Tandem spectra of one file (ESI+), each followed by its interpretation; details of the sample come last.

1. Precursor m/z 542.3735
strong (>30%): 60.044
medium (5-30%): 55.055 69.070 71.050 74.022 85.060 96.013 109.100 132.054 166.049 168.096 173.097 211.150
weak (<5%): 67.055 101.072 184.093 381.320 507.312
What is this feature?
Fragments with one fitting formula: 71.050 C4H7O+, 69.070 C5H9+, 60.044 C2H6NO+, 55.055 C4H7+. No confident formula. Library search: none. Eluted at 9.5 min.

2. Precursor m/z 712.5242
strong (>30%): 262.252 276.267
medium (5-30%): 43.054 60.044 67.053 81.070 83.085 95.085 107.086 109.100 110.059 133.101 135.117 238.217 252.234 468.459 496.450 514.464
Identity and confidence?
Fragments with one fitting formula: 135.117 C10H15+, 133.101 C10H13+, 107.086 C8H11+, 95.085 C7H11+, 83.085 C6H11+, 81.070 C6H9+, 67.053 C5H7+, 60.044 C2H6NO+, 43.054 C3H7+. Ranked ion formulas (unconfirmed): C42H70N3O6+ (score 0.12, explains 83%). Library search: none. Eluted at 9.5 min.

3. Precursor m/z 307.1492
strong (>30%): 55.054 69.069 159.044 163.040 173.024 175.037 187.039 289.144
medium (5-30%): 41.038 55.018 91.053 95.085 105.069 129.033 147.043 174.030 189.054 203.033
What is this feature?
Fragments with one fitting formula: 95.085 C7H11+, 55.054 C4H7+, 55.018 C3H3O+, 41.038 C3H5+. No confident formula. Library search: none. Eluted at 9.9 min.

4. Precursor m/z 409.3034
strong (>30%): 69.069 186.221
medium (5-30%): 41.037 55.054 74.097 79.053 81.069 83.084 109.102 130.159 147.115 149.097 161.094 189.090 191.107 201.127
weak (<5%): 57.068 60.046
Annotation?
Fragments with one fitting formula: 149.097 C10H13O+, 130.159 C8H20N+, 109.102 C8H13+, 81.069 C6H9+, 74.097 C4H12N+, 69.069 C5H9+, 55.054 C4H7+. Ranked ion formulas (unconfirmed): C23H41N2O4+ (score 0.24, explains 71%). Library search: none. Eluted at 9.9 min.

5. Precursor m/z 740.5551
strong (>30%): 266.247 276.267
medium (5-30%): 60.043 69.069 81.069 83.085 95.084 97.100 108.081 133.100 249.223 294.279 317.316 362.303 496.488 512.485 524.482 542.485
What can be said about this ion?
Fragments with one fitting formula: 108.081 C7H10N+, 83.085 C6H11+, 81.069 C6H9+, 69.069 C5H9+. No confident formula. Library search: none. Eluted at 9.9 min.

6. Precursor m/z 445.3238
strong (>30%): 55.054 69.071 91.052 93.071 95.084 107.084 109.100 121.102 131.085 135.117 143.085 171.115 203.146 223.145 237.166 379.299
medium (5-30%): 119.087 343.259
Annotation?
Fragments with one fitting formula: 143.085 C11H11+, 135.117 C10H15+, 131.085 C10H11+, 121.102 C9H13+, 69.071 C5H9+, 55.054 C4H7+. No confident formula. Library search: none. Eluted at 10.0 min.

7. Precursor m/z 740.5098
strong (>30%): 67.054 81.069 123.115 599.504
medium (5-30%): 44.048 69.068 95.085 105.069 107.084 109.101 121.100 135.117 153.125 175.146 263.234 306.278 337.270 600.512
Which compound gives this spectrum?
Fragments with one fitting formula: 135.117 C10H15+, 121.100 C9H13+, 109.101 C8H13+, 105.069 C8H9+, 95.085 C7H11+, 81.069 C6H9+, 67.054 C5H7+. No confident formula. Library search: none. Eluted at 10.1 min.

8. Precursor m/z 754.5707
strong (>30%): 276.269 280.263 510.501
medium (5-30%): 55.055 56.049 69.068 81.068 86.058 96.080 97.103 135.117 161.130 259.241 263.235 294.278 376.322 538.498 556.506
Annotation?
Fragments with one fitting formula: 135.117 C10H15+, 96.080 C6H10N+, 56.049 C3H6N+, 55.055 C4H7+. Ranked ion formulas (unconfirmed): C41H82NNaO7P+ (score 0.25, explains 83%). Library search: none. Eluted at 10.1 min.

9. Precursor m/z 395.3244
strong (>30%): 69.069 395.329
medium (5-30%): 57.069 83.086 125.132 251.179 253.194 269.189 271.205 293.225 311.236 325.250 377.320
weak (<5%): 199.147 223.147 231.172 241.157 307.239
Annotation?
Fragments with one fitting formula: 125.132 C9H17+, 83.086 C6H11+, 69.069 C5H9+, 57.069 C4H9+. No confident formula. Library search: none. Eluted at 10.2 min.

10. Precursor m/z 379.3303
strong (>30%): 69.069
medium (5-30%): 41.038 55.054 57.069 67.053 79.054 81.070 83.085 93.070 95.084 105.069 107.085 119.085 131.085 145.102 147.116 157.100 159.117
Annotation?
Fragments with one fitting formula: 159.117 C12H15+, 147.116 C11H15+, 145.102 C11H13+, 131.085 C10H11+, 119.085 C9H11+, 107.085 C8H11+, 105.069 C8H9+, 93.070 C7H9+, 83.085 C6H11+, 81.070 C6H9+, 79.054 C6H7+, 69.069 C5H9+, 57.069 C4H9+, 55.054 C4H7+, 41.038 C3H5+. No confident formula. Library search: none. Eluted at 10.2 min.

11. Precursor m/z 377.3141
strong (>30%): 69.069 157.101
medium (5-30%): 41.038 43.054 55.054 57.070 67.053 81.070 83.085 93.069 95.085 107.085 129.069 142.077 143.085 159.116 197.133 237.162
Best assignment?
Fragments with one fitting formula: 157.101 C12H13+, 143.085 C11H11+, 107.085 C8H11+, 95.085 C7H11+, 83.085 C6H11+, 81.070 C6H9+, 69.069 C5H9+, 57.070 C4H9+, 55.054 C4H7+, 43.054 C3H7+, 41.038 C3H5+. Ranked ion formulas (unconfirmed): C23H41N2O2+ (score 0.40, explains 93%). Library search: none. Eluted at 10.2 min.

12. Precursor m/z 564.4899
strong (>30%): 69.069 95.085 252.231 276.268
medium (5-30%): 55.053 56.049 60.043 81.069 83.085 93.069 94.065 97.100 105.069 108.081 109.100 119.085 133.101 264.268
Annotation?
Fragments with one fitting formula: 133.101 C10H13+, 119.085 C9H11+, 108.081 C7H10N+, 105.069 C8H9+, 95.085 C7H11+, 94.065 C6H8N+, 93.069 C7H9+, 83.085 C6H11+, 81.069 C6H9+, 69.069 C5H9+, 60.043 C2H6NO+, 56.049 C3H6N+. No confident formula. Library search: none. Eluted at 10.2 min.

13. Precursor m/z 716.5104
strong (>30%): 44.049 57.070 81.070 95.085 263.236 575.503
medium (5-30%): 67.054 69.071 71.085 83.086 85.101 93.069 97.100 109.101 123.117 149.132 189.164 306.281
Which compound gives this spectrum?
Fragments with one fitting formula: 149.132 C11H17+, 123.117 C9H15+, 109.101 C8H13+, 93.069 C7H9+, 85.101 C6H13+, 83.086 C6H11+, 81.070 C6H9+, 71.085 C5H11+, 69.071 C5H9+, 67.054 C5H7+, 57.070 C4H9+, 44.049 C2H6N+. Ranked ion formulas (unconfirmed): C42H70NO8+ (score 0.25, explains 94%); C39H74NO8S+ (score 0.15, explains 94%). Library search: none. Eluted at 10.3 min.

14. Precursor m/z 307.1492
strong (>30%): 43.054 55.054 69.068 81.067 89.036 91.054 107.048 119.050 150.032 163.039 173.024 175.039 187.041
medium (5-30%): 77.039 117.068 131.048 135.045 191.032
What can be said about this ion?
Fragments with one fitting formula: 91.054 C7H7+, 77.039 C6H5+, 55.054 C4H7+, 43.054 C3H7+. Often a marker: 91.054 (benzyl or tropylium); isomers are possible. No confident formula. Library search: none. Eluted at 10.3 min.

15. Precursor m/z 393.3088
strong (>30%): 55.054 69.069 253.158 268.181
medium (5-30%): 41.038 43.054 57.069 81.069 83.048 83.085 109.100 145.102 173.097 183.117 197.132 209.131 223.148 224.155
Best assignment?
Fragments with one fitting formula: 145.102 C11H13+, 109.100 C8H13+, 83.085 C6H11+, 81.069 C6H9+, 69.069 C5H9+, 57.069 C4H9+, 55.054 C4H7+, 43.054 C3H7+, 41.038 C3H5+. Ranked ion formulas (unconfirmed): C23H41N2O3+ (score 0.32, explains 78%). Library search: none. Eluted at 10.3 min.

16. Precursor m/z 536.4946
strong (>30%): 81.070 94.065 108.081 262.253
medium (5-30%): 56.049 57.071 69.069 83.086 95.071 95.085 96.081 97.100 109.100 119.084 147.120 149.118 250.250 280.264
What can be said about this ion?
Fragments with one fitting formula: 149.118 C7H17O3+, 108.081 C7H10N+, 96.081 C6H10N+, 95.085 C7H11+, 94.065 C6H8N+, 83.086 C6H11+, 81.070 C6H9+, 57.071 C4H9+, 56.049 C3H6N+. No confident formula. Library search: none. Eluted at 10.4 min.

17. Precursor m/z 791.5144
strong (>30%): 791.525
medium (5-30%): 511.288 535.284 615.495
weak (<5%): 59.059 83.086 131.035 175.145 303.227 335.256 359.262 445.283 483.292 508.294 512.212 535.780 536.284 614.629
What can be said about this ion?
Ion formula probably C43H77NaO9P+. Another ion of the same compound would help confirm this. Eluted at 10.5 min.

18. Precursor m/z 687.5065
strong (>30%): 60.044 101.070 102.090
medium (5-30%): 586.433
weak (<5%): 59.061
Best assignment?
Fragments with one fitting formula: 101.070 C4H9N2O+, 60.044 C2H6NO+. Ranked ion formulas (unconfirmed): C37H72N2O7P+ (score 0.11, explains 92%). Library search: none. Eluted at 10.7 min.

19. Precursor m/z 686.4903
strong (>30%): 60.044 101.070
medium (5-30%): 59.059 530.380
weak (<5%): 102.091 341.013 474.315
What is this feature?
Fragments with one fitting formula: 101.070 C4H9N2O+, 60.044 C2H6NO+, 59.059 C2H7N2+. No confident formula. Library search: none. Eluted at 10.7 min.

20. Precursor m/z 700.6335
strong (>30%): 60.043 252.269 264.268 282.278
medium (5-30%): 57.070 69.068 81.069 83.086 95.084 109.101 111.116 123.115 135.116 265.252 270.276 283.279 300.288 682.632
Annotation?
Fragments with one fitting formula: 135.116 C10H15+, 111.116 C8H15+, 109.101 C8H13+, 83.086 C6H11+, 60.043 C2H6NO+, 57.070 C4H9+. Ranked ion formulas (unconfirmed): C44H82N3O3+ (score 0.46, explains 74%). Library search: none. Eluted at 10.9 min.

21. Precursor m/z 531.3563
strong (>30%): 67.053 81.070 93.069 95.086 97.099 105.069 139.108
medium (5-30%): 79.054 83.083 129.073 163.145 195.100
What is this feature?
Fragments with one fitting formula: 105.069 C8H9+, 95.086 C7H11+, 93.069 C7H9+, 81.070 C6H9+, 79.054 C6H7+. No confident formula. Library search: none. Eluted at 10.9 min.

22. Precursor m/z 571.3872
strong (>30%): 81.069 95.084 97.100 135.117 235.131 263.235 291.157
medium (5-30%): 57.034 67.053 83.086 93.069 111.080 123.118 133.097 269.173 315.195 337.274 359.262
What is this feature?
Fragments with one fitting formula: 135.117 C10H15+, 133.097 C5H13N2O2+, 93.069 C7H9+, 83.086 C6H11+, 81.069 C6H9+, 57.034 C3H5O+. No confident formula. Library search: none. Eluted at 11.0 min.

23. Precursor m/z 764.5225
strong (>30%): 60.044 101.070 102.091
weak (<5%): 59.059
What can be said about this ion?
Fragments with one fitting formula: 101.070 C4H9N2O+, 60.044 C2H6NO+. No confident formula. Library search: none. Eluted at 11.0 min.

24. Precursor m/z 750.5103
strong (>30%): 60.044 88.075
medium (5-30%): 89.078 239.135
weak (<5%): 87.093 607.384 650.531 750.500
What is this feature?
Fragments with one fitting formula: 88.075 C4H10NO+, 60.044 C2H6NO+. Ranked ion formulas (unconfirmed): C42H72NO10+ (score 0.14, explains 72%); C40H73NNaO10+ (score 0.11, explains 72%). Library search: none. Eluted at 11.1 min.

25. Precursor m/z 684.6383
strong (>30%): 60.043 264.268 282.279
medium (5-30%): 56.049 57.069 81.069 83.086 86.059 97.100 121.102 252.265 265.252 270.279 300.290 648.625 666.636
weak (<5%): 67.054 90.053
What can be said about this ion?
Fragments with one fitting formula: 121.102 C9H13+, 86.059 C4H8NO+, 83.086 C6H11+, 81.069 C6H9+, 57.069 C4H9+, 56.049 C3H6N+. No confident formula. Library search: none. Eluted at 11.2 min.

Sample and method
Source: Penicillium atrosanguineum
Mass spectrometer: 6545 Q-TOF LC/MS
Preparation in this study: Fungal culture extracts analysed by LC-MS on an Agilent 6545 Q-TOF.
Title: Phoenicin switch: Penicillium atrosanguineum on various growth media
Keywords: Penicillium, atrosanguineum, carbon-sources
